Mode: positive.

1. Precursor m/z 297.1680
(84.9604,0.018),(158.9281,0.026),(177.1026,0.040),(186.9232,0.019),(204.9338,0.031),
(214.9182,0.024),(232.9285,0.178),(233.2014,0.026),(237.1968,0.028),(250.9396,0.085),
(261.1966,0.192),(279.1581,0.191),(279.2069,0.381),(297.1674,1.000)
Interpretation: Likely inorganic or metal-containing ion. A better scan would help confirm this. RT = 4.9 min

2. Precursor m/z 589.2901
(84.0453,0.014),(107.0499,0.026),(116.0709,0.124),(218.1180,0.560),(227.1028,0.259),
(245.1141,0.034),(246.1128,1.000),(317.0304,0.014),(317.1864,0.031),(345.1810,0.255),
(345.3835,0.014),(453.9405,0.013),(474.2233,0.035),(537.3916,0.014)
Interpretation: Tentative composition C29H41N4O9+. RT = 4.9 min.
Peak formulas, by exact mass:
  345.1810: C19H25N2O4+
  246.1128: C14H16NO3+
  227.1028: C10H15N2O4+
  218.1180: C13H16NO2+
  116.0709: C5H10NO2+

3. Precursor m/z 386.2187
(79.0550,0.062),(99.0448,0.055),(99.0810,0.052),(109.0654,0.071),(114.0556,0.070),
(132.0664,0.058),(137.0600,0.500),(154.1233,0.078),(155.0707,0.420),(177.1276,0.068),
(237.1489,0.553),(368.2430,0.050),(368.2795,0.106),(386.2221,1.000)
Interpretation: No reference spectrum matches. Candidate ion formulas, none certain: C19H32NO7+ (score 0.88, explains 84%). If C19H32NO7+: fragment formulas: 237.1489 C14H21O3+, 177.1276 C12H17O+, 155.0707 C8H11O3+, 154.1233 C9H16NO+, 137.0600 C8H9O2+, 132.0664 C5H10NO3+, 114.0556 C5H8NO2+, 109.0654 C7H9O+, 99.0810 C6H11O+, 99.0448 C5H7O2+, 79.0550 C6H7+. RT = 4.9 min

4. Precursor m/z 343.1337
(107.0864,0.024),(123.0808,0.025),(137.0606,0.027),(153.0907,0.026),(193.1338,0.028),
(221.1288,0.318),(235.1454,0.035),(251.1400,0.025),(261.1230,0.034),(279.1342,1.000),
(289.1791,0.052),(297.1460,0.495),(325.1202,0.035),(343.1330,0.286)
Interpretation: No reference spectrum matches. Candidate ion formulas, none certain: C15H23N2O5S+ (score 0.21, explains 86%). RT = 4.9 min

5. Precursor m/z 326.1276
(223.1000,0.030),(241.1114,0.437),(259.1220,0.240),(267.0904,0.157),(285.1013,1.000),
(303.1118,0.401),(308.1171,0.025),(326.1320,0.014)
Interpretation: Likely metal adduct ion. RT = 5.0 min

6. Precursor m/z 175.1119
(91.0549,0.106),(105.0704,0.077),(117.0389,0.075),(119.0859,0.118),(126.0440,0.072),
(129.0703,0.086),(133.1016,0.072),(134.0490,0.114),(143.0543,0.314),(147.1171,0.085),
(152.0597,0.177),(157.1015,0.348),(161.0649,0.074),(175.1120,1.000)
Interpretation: Tentative composition C12H15O+. May be an in-source fragment. RT = 5.0 min

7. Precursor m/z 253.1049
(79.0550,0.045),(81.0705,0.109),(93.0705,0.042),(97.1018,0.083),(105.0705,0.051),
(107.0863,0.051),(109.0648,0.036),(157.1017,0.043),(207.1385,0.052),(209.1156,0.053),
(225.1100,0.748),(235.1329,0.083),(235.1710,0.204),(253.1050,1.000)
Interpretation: Tentative composition C11H18NaO5+. A better scan would help confirm this. RT = 5.0 min.
Peak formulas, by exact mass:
  253.1050: C11H18NaO5+ precursor
  225.1100: C10H18NaO4+ (loss of CO)
  209.1156: C10H18NaO3+ (loss of CO2)
  109.0648: C7H9O+
  107.0863: C8H11+
  105.0705: C8H9+
  97.1018: C7H13+
  93.0705: C7H9+
  81.0705: C6H9+
  79.0550: C6H7+

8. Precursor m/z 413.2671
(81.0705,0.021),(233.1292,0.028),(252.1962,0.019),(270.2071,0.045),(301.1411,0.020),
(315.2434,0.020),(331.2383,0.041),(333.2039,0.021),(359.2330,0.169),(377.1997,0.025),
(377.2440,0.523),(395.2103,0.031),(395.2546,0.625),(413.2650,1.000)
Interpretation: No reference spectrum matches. Candidate ion formulas, none certain: C21H37N2O6+ (score 0.23, explains 83%). RT = 5.2 min

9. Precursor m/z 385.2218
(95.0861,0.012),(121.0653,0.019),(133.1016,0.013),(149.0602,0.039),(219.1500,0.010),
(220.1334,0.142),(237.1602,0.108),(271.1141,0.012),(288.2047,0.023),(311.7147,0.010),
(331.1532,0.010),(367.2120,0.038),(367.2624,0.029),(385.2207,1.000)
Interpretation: Tentative composition C18H34NaO7+. This ion alone may not settle the call. RT = 5.2 min

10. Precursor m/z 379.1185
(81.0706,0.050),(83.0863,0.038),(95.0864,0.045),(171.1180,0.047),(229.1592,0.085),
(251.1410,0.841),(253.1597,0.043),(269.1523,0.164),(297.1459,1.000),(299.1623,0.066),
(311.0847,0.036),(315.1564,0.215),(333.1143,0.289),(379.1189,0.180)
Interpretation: C17H24NaO6S+; most likely C17H24O6S as [M+Na]+. No structure assigned. This ion alone may not settle the call. RT = 5.3 min.
Peak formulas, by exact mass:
  379.1189: C17H24NaO6S+ precursor
  333.1143: C16H22NaO4S+ (loss of CH2O2)
  315.1564: C17H24NaO4+ (loss of O2S)
  299.1623: C17H24NaO3+ (loss of SO3)
  297.1459: C17H22NaO3+ (loss of H2O3S)
  269.1523: C16H22NaO2+
  251.1410: C16H20NaO+
  229.1592: C16H21O+
  171.1180: C13H15+
  95.0864: C7H11+
  81.0706: C6H9+

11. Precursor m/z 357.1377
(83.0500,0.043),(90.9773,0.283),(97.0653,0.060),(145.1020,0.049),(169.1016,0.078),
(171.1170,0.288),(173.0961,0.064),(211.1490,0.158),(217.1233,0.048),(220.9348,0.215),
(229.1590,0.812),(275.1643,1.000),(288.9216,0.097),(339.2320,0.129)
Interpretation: Tentative composition C17H25O6S+. This ion alone may not settle the call. RT = 5.3 min.
Peak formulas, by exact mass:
  275.1643: C17H23O3+ (loss of H2O3S)
  229.1590: C16H21O+
  217.1233: C14H17O2+
  211.1490: C16H19+
  173.0961: C12H13O+
  171.1170: C13H15+
  169.1016: C13H13+
  145.1020: C11H13+
  97.0653: C6H9O+
  83.0500: C5H7O+

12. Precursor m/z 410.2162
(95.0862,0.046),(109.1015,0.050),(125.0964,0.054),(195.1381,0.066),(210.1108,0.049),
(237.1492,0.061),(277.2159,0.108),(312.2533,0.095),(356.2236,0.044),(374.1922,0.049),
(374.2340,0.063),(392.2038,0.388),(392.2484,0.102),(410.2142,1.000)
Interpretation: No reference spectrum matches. No formula scored well. Small ions: 109.1015 C8H13+, 95.0862 C7H11+. RT = 5.4 min

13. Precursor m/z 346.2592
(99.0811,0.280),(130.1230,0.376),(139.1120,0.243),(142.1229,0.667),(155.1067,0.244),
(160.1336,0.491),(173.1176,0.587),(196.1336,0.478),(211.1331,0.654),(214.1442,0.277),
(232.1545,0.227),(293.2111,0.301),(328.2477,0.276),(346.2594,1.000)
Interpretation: C18H36NO5+; most likely C18H35NO5 as [M+H]+. No structure assigned. RT = 5.4 min.
Peak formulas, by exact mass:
  346.2594: C18H36NO5+ precursor
  293.2111: C18H29O3+ (loss of 2 H2O + NH3)
  232.1545: C11H22NO4+
  214.1442: C11H20NO3+
  173.1176: C9H17O3+
  160.1336: C8H18NO2+
  155.1067: C9H15O2+
  142.1229: C8H16NO+
  139.1120: C9H15O+
  130.1230: C7H16NO+
  99.0811: C6H11O+

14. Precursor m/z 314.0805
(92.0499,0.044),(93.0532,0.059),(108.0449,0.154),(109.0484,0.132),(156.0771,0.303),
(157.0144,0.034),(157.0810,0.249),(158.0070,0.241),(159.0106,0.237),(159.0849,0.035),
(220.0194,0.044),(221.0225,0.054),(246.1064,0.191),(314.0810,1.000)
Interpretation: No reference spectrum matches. No formula scored well. Small ions: 156.0771 C6H10N3O2+, 108.0449 C6H6NO+, 92.0499 C6H6N+. RT = 5.5 min

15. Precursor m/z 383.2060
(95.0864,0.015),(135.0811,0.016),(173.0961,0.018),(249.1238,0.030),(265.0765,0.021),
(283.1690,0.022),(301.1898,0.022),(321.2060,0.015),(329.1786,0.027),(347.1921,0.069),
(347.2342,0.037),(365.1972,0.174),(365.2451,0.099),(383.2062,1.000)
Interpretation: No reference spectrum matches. No formula scored well. Losses from the precursor: H2O to 365.1972. Small ions: 135.0811 C9H11O+, 95.0864 C7H11+. RT = 5.5 min

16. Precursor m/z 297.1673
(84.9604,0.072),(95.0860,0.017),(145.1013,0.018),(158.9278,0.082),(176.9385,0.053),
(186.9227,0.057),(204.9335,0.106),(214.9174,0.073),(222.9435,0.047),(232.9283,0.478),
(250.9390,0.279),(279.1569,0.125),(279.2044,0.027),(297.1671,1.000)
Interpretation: Likely inorganic or metal-containing ion. RT = 5.5 min

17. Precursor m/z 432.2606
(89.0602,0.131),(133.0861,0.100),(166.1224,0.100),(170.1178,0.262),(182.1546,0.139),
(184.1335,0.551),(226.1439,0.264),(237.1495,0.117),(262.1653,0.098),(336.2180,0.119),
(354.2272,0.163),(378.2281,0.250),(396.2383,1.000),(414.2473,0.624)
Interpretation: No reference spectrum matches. No formula scored well. Small ions: 89.0602 C4H9O2+. RT = 5.5 min

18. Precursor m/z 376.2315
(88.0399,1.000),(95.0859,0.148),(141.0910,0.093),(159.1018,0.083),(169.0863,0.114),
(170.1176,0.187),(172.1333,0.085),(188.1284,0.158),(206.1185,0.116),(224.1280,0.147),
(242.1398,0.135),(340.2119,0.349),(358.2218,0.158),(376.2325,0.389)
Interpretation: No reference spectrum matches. Candidate ion formulas, none certain: C18H34NO7+ (score 0.69, explains 86%). If right, neutral C18H33NO7, [M+H]+. If C18H34NO7+: assigned ions: 340.2119 C18H30NO5+, 242.1398 C12H20NO4+, 206.1185 C12H16NO2+, 188.1284 C9H18NO3+, 172.1333 C9H18NO2+, 170.1176 C9H16NO2+, 169.0863 C9H13O3+, 159.1018 C8H15O3+, 141.0910 C8H13O2+, 95.0859 C7H11+, 88.0399 C3H6NO2+. Losses from the precursor: H2O to 358.2218, 2 H2O to 340.2119. RT = 5.6 min

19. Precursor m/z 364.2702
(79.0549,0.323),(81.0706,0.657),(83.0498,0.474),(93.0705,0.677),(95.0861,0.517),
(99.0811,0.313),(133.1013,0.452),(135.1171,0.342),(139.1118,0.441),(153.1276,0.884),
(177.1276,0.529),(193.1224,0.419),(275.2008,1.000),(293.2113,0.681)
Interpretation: Tentatively the lipid FA 18:1;O4 (C18H34O6, [M+NH4]+). RT = 5.7 min.
Peak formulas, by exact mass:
  293.2113: C18H29O3+ (loss of H9NO3)
  275.2008: C18H27O2+ (loss of H11NO4)
  193.1224: C12H17O2+
  177.1276: C12H17O+
  153.1276: C10H17O+
  139.1118: C9H15O+
  135.1171: C10H15+
  133.1013: C10H13+
  99.0811: C6H11O+
  95.0861: C7H11+
  93.0705: C7H9+
  83.0498: C5H7O+
  81.0706: C6H9+
  79.0549: C6H7+

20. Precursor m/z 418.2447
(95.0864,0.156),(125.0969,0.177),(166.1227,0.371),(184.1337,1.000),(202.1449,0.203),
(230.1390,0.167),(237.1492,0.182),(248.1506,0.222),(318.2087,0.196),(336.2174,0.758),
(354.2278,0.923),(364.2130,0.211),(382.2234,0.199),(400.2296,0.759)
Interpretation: Tentative composition C20H36NO8+. RT = 5.7 min.
Peak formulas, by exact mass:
  382.2234: C20H32NO6+ (loss of 2 H2O)
  364.2130: C20H30NO5+ (loss of 3 H2O)
  354.2278: C19H32NO5+ (loss of CH2O2 + H2O)
  336.2174: C19H30NO4+ (loss of CH6O4)
  318.2087: C19H28NO3+
  248.1506: C11H22NO5+
  237.1492: C14H21O3+
  230.1390: C11H20NO4+
  202.1449: C10H20NO3+
  184.1337: C10H18NO2+
  166.1227: C10H16NO+
  125.0969: C8H13O+
  95.0864: C7H11+

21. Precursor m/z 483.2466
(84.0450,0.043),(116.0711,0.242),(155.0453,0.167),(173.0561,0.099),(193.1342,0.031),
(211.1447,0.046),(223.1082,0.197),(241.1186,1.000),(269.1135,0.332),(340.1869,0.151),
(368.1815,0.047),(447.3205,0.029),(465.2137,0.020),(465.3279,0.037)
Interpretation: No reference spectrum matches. No formula scored well. Small ions: 173.0561 C6H9N2O4+, 155.0453 C6H7N2O3+, 116.0711 C5H10NO2+. RT = 5.7 min

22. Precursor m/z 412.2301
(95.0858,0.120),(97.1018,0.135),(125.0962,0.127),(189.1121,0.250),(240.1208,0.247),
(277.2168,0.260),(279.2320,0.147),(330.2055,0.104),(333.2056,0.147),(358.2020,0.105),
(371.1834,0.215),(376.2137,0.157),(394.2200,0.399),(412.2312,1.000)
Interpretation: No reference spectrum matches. Candidate ion formulas, none certain: C19H35NNaO7+ (score 0.50, explains 82%). If right, neutral C19H35NO7, [M+Na]+. If C19H35NNaO7+: fragment formulas: 394.2200 C19H33NNaO6+, 333.2056 C18H30NaO4+, 277.2168 C18H29O2+, 240.1208 C10H19NNaO4+, 189.1121 C9H17O4+, 125.0962 C8H13O+, 97.1018 C7H13+, 95.0858 C7H11+. Losses from the precursor: H2O to 394.2200. RT = 5.7 min

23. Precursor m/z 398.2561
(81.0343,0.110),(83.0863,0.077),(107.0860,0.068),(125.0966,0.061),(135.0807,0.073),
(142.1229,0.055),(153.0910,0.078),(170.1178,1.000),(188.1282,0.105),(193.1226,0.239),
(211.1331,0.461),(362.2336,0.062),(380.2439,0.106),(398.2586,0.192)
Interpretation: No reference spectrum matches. Candidate ion formulas, none certain: C21H36NO6+ (score 0.78, explains 100%). If C21H36NO6+: fragment formulas: 380.2439 C21H34NO5+, 362.2336 C21H32NO4+, 211.1331 C12H19O3+, 193.1226 C12H17O2+, 188.1282 C9H18NO3+, 170.1178 C9H16NO2+, 153.0910 C9H13O2+, 142.1229 C8H16NO+, 135.0807 C9H11O+, 125.0966 C8H13O+, 107.0860 C8H11+, 83.0863 C6H11+, 81.0343 C5H5O+. RT = 5.7 min

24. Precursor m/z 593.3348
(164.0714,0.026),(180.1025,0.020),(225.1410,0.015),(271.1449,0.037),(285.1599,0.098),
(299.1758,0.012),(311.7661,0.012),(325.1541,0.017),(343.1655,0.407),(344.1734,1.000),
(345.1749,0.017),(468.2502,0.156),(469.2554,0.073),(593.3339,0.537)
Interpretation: C33H45N4O6+; most likely C33H44N4O6 as [M+H]+. No structure assigned. Class: Tetrapyrroles and derivatives. RT = 5.7 min.
Ranked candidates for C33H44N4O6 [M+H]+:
  CCC1=C(C)C(Cc2[nH]c(C=C3N=C(CC4NC(=O)C(C)C4CC)C(C)=C3CCC(=O)O)c(CCC(=O)O)c2C)NC1=O (in silico): 16%
  none of these: 84%
Peak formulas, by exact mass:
  593.3339: C33H45N4O6+ precursor
  468.2502: C26H34N3O5+
  344.1734: C19H24N2O4+•
  343.1655: C19H23N2O4+
  285.1599: C17H21N2O2+

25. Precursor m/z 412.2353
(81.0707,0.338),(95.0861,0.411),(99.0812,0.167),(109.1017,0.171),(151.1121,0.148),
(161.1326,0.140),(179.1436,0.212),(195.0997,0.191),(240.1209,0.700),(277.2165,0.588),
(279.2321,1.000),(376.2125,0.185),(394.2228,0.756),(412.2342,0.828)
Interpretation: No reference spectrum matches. Candidate ion formulas, none certain: C21H34NO7+ (score 0.66, explains 92%). If C21H34NO7+: assigned ions: 394.2228 C21H32NO6+, 376.2125 C21H30NO5+, 279.2321 C18H31O2+, 277.2165 C18H29O2+, 179.1436 C12H19O+, 161.1326 C12H17+, 151.1121 C10H15O+, 109.1017 C8H13+, 99.0812 C6H11O+, 95.0861 C7H11+, 81.0707 C6H9+. RT = 5.8 min

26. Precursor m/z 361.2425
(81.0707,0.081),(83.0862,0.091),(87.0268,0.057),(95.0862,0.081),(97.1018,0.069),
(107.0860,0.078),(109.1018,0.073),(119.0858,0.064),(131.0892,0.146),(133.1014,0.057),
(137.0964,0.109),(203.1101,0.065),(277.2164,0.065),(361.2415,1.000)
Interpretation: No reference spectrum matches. Candidate ion formulas, none certain: C19H37O4S+ (score 0.21, explains 100%). Small ions: 133.1014 C10H13+, 119.0858 C9H11+, 109.1018 C8H13+, 107.0860 C8H11+, 97.1018 C7H13+, 95.0862 C7H11+, 83.0862 C6H11+, 81.0707 C6H9+. RT = 5.9 min

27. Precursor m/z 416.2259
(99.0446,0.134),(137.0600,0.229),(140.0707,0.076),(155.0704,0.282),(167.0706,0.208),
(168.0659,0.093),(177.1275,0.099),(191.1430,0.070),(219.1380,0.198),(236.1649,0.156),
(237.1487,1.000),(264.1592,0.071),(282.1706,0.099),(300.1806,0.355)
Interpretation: Tentative composition C20H34NO8+. RT = 5.9 min.
Peak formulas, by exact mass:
  300.1806: C15H26NO5+
  282.1706: C15H24NO4+
  264.1592: C15H22NO3+
  237.1487: C14H21O3+
  236.1649: C14H22NO2+
  219.1380: C14H19O2+
  191.1430: C13H19O+
  177.1275: C12H17O+
  168.0659: C8H10NO3+
  167.0706: C9H11O3+
  155.0704: C8H11O3+
  140.0707: C7H10NO2+
  137.0600: C8H9O2+
  99.0446: C5H7O2+

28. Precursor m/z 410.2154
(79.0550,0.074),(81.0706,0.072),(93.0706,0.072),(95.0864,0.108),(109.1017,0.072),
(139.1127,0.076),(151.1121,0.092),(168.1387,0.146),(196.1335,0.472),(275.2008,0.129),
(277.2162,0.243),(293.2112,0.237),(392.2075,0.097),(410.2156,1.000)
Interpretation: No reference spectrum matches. Candidate ion formulas, none certain: C19H33NNaO7+ (score 0.37, explains 96%). Small ions: 139.1127 C9H15O+, 109.1017 C8H13+, 95.0864 C7H11+, 93.0706 C7H9+, 81.0706 C6H9+, 79.0550 C6H7+. RT = 5.9 min

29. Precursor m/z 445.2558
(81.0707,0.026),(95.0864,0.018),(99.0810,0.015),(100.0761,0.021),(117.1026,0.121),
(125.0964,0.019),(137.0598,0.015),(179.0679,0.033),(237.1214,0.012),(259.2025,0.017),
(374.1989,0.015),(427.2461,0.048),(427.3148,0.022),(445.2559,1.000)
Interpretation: Tentative composition C24H38NaO6+. RT = 5.9 min

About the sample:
Organism: Mus musculus
Mass spectrometer: Q Exactive
Preparation in this study: Fecal samples extracted with methanol-water (4:1) with sulfadimethoxine internal standard; reverse-phase C18 LC-MS on Q Exactive, positive electrospray.
Material: feces
Health: healthy
Extract: methanol-water (4:1)
Method: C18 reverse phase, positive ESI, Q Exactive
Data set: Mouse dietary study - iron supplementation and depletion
Keywords: Dietary study, iron, metals
